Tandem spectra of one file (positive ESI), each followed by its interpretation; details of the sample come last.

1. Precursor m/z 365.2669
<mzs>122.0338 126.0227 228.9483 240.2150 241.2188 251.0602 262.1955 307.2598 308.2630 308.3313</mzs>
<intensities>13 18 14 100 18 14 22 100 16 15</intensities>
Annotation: Unknown. Retention 265 s.

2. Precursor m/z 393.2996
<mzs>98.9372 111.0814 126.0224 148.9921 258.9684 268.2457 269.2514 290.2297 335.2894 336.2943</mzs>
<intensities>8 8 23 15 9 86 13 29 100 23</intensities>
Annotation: Low-mass fragments fit 111.0814 C7H11O+. Retention 295 s.

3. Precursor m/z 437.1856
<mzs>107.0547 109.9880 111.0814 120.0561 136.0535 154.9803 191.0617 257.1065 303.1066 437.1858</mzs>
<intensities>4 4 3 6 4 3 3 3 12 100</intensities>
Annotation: Low-mass fragments fit 111.0814 C7H11O+. Retention 295 s.

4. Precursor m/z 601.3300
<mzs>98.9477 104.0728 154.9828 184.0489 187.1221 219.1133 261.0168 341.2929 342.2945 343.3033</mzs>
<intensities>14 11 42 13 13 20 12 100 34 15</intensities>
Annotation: Not annotated. Retention 347 s.

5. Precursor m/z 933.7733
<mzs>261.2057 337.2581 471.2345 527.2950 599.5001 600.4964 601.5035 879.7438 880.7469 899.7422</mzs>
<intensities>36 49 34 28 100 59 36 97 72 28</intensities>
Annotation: Best ion formula, uncertain: C57H105O9+. Retention 383 s.

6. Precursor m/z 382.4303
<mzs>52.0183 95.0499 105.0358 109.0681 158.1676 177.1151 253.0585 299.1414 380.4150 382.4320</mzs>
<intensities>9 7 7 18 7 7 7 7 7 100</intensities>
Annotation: Low-mass fragments fit 95.0499 C6H7O+, 52.0183 C3H2N+. Retention 415 s.

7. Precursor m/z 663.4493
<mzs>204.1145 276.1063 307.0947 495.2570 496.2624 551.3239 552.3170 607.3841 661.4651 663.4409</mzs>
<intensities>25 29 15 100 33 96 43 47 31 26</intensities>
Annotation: The ion is C42H64O4P+. A better scan would help confirm this. Much of the strong signal is not assigned to this ion. Retention 424 s.

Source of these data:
Sample origin: Homo sapiens
MS platform: maXis
Study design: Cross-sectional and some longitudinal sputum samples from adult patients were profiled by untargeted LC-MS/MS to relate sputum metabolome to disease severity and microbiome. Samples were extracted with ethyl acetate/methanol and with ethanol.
Method: C18 reversed-phase, positive ESI, maXis qTOF
Material: sputum
Title: Cross Sectional CF Sputum Samples
Accession: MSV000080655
